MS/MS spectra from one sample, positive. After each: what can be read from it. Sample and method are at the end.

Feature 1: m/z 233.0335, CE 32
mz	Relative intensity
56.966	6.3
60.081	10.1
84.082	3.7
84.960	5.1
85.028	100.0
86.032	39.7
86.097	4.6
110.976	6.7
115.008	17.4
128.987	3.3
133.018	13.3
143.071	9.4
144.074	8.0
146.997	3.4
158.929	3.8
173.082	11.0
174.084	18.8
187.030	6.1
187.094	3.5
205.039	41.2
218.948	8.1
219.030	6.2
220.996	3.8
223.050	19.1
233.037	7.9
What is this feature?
Reads as calcium adduct ion (CaC7H13O6+). This scan alone may not settle the call. The spectrum may be mixed. Elutes at 4.0 min.

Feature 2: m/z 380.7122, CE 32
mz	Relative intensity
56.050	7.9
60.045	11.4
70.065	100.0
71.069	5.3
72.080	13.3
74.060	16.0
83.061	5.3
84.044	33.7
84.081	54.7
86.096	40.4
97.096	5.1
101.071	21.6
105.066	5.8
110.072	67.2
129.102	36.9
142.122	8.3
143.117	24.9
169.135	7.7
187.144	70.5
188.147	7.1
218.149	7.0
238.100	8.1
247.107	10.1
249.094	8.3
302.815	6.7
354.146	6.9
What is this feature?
By mass alone: 129.102 C6H13N2O+, 110.072 C5H8N3+, 105.066 C3H9N2O2+, 101.071 C4H9N2O+, 86.096 C5H12N+, 84.081 C5H10N+, 84.044 C4H6NO+, 83.061 C4H7N2+, 74.060 C3H8NO+, 72.080 C4H10N+, 70.065 C4H8N+, 60.045 C2H6NO+, 56.050 C3H6N+. Possible markers: 110.072 (histidine immonium), 86.096 (leucine or isoleucine immonium), 84.081 (lysine or pipecolate immonium). The spectrum may be mixed. Elutes at 4.1 min.

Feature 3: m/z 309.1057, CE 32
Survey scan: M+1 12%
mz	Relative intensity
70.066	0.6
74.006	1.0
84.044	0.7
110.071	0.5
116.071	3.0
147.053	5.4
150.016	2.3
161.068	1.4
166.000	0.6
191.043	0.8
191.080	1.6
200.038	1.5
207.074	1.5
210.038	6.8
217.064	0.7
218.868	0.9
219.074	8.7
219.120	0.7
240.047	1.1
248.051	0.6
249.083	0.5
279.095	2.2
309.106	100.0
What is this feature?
Ion formula probably C12H18N2NaO6+. Elutes at 4.0 min.
Fragment ions: 309.106 C12H18N2NaO6+ precursor; 279.095 C11H16N2NaO5+ (loss of CH2O); 219.074 C9H12N2NaO3+ (loss of C3H6O3); 210.038 C7H9NNaO5+ (loss of C5H9NO); 207.074 C8H12N2NaO3+; 191.080 C8H12N2NaO2+; 191.043 C7H8N2NaO3+; 161.068 C7H10N2NaO+; 150.016 C5H5NNaO3+; 147.053 C6H8N2NaO+; 116.071 C5H10NO2+; 84.044 C4H6NO+; 70.066 C4H8N+

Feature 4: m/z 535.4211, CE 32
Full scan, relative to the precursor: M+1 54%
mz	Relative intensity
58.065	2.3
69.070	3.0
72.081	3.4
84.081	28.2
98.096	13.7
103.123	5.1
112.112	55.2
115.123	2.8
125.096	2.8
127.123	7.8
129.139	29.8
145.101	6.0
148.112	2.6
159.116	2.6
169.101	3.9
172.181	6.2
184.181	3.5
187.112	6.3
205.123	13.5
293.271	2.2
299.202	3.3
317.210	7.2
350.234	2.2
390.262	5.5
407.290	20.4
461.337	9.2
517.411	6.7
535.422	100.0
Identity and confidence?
Ion formula probably C30H55N4O4+. Elutes at 4.1 min.
Fragment ions: 535.422 C30H55N4O4+ precursor; 517.411 C30H53N4O3+ (loss of H2O); 461.337 C27H45N2O4+ (loss of C3H10N2); 407.290 C23H39N2O4+; 205.123 C13H17O2+; 187.112 C13H15O+; 184.181 C10H22N3+; 172.181 C9H22N3+; 169.101 C13H13+; 159.116 C12H15+; 148.112 C10H14N+; 145.101 C11H13+; 129.139 C7H17N2+; 127.123 C7H15N2+; 125.096 C8H13O+; 115.123 C6H15N2+; 112.112 C7H14N+; 103.123 C5H15N2+; 98.096 C6H12N+; 84.081 C5H10N+; 72.081 C4H10N+; 69.070 C5H9+; 58.065 C3H8N+

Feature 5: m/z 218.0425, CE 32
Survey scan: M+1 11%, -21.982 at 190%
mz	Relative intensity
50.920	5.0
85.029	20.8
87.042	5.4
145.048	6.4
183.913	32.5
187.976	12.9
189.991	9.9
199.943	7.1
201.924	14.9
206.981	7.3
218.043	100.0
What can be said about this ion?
Ion formula C9H9NNaO4+; adduct and structure open. This ion alone may not settle the call. Elutes at 4.0 min.

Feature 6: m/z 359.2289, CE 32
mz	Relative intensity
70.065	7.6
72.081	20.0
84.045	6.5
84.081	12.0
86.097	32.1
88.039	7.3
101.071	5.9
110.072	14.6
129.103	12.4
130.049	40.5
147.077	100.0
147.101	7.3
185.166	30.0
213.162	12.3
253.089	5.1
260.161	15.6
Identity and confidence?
C16H31N4O5+; most likely C16H30N4O5 as [M+H]+. No structure assigned. Likely class: Polypeptides. The spectrum may be mixed. Elutes at 4.0 min.
Fragment ions: 260.161 C11H22N3O4+ (loss of C5H9NO); 185.166 C10H21N2O+; 147.101 C7H15O3+; 147.077 C5H11N2O3+; 130.049 C5H8NO3+; 129.103 C6H13N2O+; 110.072 C5H8N3+; 101.071 C4H9N2O+; 88.039 C3H6NO2+; 86.097 C5H12N+; 84.081 C5H10N+; 84.045 C4H6NO+; 72.081 C4H10N+; 70.065 C4H8N+
Chance of each structure for C16H30N4O5 [M+H]+: Val-Leu-Gln, CC(C)CC(NC(=O)C(N)C(C)C)C(=O)NC(CCC(N)=O)C(=O)O: 0.21; Val-Ile-Gln, CCC(C)C(NC(=O)C(N)C(C)C)C(=O)NC(CCC(N)=O)C(=O)O: 0.12; other: 0.67

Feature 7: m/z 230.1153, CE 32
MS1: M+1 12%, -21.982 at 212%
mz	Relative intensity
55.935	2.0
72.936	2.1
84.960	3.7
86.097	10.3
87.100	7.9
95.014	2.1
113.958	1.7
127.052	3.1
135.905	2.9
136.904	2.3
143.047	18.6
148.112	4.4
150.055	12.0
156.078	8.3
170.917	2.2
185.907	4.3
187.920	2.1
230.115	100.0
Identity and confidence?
C12H17NNaO2+; most likely C12H17NO2 as [M+Na]+. No structure assigned. Elutes at 4.0 min.
Fragment ions: 230.115 C12H17NNaO2+ precursor; 156.078 C9H11NNa+ (loss of C3H6O2); 150.055 C8H8NO2+ (loss of C4H9Na); 148.112 C10H14N+ (loss of C2H3NaO2); 143.047 C8H8NaO+ (loss of C4H9NO); 86.097 C5H12N+

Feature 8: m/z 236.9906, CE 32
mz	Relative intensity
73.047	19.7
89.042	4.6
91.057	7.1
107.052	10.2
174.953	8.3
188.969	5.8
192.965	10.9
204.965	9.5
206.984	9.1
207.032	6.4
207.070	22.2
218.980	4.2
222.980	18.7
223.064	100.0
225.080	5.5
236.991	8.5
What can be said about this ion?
Likely siloxane background ion. The spectrum may be mixed. Elutes at 4.1 min.

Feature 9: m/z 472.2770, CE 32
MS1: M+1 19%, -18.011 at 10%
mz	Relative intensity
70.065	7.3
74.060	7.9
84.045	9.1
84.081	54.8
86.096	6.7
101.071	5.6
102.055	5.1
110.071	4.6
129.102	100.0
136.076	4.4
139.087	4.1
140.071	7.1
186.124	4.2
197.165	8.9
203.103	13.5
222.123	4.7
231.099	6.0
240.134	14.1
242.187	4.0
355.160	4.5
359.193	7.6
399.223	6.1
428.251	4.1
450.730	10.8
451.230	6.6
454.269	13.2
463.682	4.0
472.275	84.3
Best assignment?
Ion formula probably C21H38N5O7+. Elutes at 4.0 min.
Fragment ions: 472.275 C21H38N5O7+ precursor; 428.251 C19H34N5O6+ (loss of C2H4O); 399.223 C18H31N4O6+ (loss of C3H7NO); 359.193 C15H27N4O6+; 355.160 C15H23N4O6+; 240.134 C11H18N3O3+; 222.123 C11H16N3O2+; 203.103 C8H15N2O4+; 197.165 C11H21N2O+; 186.124 C8H16N3O2+; 140.071 C7H10NO2+; 139.087 C7H11N2O+; 136.076 C8H10NO+; 129.102 C6H13N2O+; 110.071 C5H8N3+; 102.055 C4H8NO2+; 101.071 C4H9N2O+; 86.096 C5H12N+; 84.081 C5H10N+; 84.045 C4H6NO+; 74.060 C3H8NO+; 70.065 C4H8N+

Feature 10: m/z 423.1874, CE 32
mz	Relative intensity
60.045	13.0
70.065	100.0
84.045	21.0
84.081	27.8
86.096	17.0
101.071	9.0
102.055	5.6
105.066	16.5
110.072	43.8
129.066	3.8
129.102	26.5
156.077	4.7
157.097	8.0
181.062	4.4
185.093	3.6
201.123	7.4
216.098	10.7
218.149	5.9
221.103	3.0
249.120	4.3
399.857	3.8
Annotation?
C19H27N4O7+; most likely C19H26N4O7 as [M+H]+. No structure assigned. The spectrum may be mixed. Elutes at 4.1 min.
Fragment ions: 249.120 C8H17N4O5+; 216.098 C8H14N3O4+; 201.123 C9H17N2O3+; 181.062 C8H9N2O3+; 157.097 C7H13N2O2+; 156.077 C6H10N3O2+; 129.102 C6H13N2O+; 110.072 C5H8N3+; 105.066 C3H9N2O2+; 102.055 C4H8NO2+; 101.071 C4H9N2O+; 86.096 C5H12N+; 84.081 C5H10N+; 84.045 C4H6NO+; 70.065 C4H8N+; 60.045 C2H6NO+

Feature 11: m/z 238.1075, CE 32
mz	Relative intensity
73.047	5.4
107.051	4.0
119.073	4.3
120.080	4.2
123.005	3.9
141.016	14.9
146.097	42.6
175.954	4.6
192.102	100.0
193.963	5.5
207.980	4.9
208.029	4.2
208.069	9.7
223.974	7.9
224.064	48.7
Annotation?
Tentatively 1-carboxyethylphenylalanine, CC(NC(Cc1ccccc1)C(=O)O)C(=O)O (C12H15NO4, [M+H]+). Likely class: Carboxylic acids and derivatives. The spectrum may be mixed. Elutes at 4.0 min.
Fragment ions: 192.102 C11H14NO2+ (loss of CH2O2); 146.097 C10H12N+ (loss of C2H4O4); 120.080 C8H10N+
Chance of each structure for C12H15NO4 [M+H]+: 1-carboxyethylphenylalanine, CC(NC(Cc1ccccc1)C(=O)O)C(=O)O: 0.53; other: 0.47

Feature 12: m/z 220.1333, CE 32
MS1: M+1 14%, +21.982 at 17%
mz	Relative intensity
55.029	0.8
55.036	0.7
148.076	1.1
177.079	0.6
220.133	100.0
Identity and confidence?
Ion formula probably C13H18NO2+. Elutes at 4.0 min.
Fragment ions: 220.133 C13H18NO2+ precursor; 177.079 C10H11NO2+•; 148.076 C9H10NO+ (loss of C4H8O)
Chance of each structure for C13H17NO2 [M+H]+: 6-(1-hydroxy-2-methylpropyl)-3,4-dihydro-1H-quinolin-2-one, CC(C)C(O)c1ccc2c(c1)CCC(=O)N2: 0.10; CC(C)C(O)c1ccc2c(c1)C(=O)NCC2: 0.05; other: 0.85

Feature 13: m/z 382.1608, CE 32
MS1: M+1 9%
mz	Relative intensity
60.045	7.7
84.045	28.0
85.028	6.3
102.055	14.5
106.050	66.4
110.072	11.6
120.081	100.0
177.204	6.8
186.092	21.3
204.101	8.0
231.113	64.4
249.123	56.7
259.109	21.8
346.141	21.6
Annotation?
Tentatively Glu-Phe-Ser, NC(CCC(=O)O)C(=O)NC(Cc1ccccc1)C(=O)NC(CO)C(=O)O or a related isomer (C17H23N3O7, [M+H]+). Elutes at 4.0 min.
Fragment ions: 346.141 C17H20N3O5+ (loss of 2 H2O); 249.123 C13H17N2O3+; 231.113 C13H15N2O2+; 204.101 C12H14NO2+; 186.092 C12H12NO+; 120.081 C8H10N+; 110.072 C5H8N3+; 106.050 C3H8NO3+; 102.055 C4H8NO2+; 85.028 C4H5O2+; 84.045 C4H6NO+; 60.045 C2H6NO+
Chance of each structure for C17H23N3O7 [M+H]+: Glu-Phe-Ser, NC(CCC(=O)O)C(=O)NC(Cc1ccccc1)C(=O)NC(CO)C(=O)O: 0.67; other: 0.33

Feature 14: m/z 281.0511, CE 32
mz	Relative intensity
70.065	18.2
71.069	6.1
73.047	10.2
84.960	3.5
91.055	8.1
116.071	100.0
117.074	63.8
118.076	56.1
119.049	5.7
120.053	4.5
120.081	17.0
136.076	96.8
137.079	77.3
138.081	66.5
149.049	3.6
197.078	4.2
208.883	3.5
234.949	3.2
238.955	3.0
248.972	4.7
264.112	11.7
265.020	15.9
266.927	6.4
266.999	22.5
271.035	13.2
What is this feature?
Likely siloxane background ion. This scan alone may not settle the call. The spectrum may be mixed. Elutes at 4.1 min.

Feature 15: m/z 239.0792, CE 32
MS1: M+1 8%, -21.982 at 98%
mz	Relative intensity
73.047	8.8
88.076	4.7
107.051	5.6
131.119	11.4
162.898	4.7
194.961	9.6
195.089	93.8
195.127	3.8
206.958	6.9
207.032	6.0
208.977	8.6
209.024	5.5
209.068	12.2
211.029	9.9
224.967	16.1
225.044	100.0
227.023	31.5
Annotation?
Mass differences fit CH2O to 209.068, CO2 to 195.089. Elutes at 4.1 min.

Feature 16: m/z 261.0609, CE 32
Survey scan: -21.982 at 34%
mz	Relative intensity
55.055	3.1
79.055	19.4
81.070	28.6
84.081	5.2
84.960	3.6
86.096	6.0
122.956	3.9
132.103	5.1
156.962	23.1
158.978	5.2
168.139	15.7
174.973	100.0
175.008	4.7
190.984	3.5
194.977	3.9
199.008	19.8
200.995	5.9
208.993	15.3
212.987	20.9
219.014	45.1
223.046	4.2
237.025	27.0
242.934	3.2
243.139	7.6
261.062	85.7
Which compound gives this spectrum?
Mass differences fit C3H6 to 219.014. Elutes at 4.0 min.

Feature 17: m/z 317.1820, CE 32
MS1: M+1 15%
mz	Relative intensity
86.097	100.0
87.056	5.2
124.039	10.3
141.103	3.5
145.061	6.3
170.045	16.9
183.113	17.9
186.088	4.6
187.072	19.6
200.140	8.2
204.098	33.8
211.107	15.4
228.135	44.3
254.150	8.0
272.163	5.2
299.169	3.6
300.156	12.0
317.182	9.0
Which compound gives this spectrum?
Tentatively Leu-Asn-Ala, CC(C)CC(N)C(=O)NC(CC(N)=O)C(=O)NC(C)C(=O)O or a related isomer (C13H24N4O5, [M+H]+). Elutes at 4.0 min.
Fragment ions: 317.182 C13H25N4O5+ precursor; 300.156 C13H22N3O5+ (loss of NH3); 254.150 C12H20N3O3+ (loss of CH5NO2); 228.135 C10H18N3O3+ (loss of C3H7NO2); 211.107 C10H15N2O3+; 204.098 C7H14N3O4+; 200.140 C9H18N3O2+; 187.072 C7H11N2O4+; 186.088 C7H12N3O3+; 183.113 C9H15N2O2+; 170.045 C7H8NO4+; 145.061 C5H9N2O3+; 124.039 C6H6NO2+; 87.056 C3H7N2O+; 86.097 C5H12N+
Chance of each structure for C13H24N4O5 [M+H]+: Leu-Asn-Ala, CC(C)CC(N)C(=O)NC(CC(N)=O)C(=O)NC(C)C(=O)O: 0.20; Ile-Asn-Ala, CCC(C)C(N)C(=O)NC(CC(N)=O)C(=O)NC(C)C(=O)O: 0.13; other: 0.67

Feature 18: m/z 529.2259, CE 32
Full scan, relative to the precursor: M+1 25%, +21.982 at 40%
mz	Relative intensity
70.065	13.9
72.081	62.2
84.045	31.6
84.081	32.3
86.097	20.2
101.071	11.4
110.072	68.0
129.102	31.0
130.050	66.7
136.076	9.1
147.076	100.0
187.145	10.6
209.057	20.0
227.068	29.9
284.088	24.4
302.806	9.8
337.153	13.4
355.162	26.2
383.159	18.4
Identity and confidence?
C21H33N6O10+; most likely C21H32N6O10 as [M+H]+. No structure assigned. Elutes at 4.1 min.
Fragment ions: 355.162 C15H23N4O6+; 284.088 C11H14N3O6+; 227.068 C10H7N6O+; 187.145 C9H19N2O2+; 147.076 C5H11N2O3+; 136.076 C8H10NO+; 130.050 C5H8NO3+; 129.102 C6H13N2O+; 110.072 C5H8N3+; 101.071 C4H9N2O+; 86.097 C5H12N+; 84.081 C5H10N+; 84.045 C4H6NO+; 72.081 C4H10N+; 70.065 C4H8N+
Chance of each structure for C21H32N6O10 [M+H]+: CC(C)C(NC(=O)CNC(=O)C(CC(=O)O)NC(=O)C1CCC(=O)N1)C(=O)NC(CCC(N)=O)C(=O)O (in silico): 0.16; other: 0.84

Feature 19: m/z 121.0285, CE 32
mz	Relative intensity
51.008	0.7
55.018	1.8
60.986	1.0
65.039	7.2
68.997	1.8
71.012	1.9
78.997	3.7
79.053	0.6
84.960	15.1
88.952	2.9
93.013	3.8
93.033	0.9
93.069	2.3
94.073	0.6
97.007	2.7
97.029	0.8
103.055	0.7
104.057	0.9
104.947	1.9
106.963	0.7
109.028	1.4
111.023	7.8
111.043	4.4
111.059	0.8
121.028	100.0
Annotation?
Ion formula probably C7H5O2+. The spectrum may be mixed. Elutes at 4.0 min.

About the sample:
Acquired on: Thermo Q Exactive HF-X Orbitrap
Run type: pooled QC
Run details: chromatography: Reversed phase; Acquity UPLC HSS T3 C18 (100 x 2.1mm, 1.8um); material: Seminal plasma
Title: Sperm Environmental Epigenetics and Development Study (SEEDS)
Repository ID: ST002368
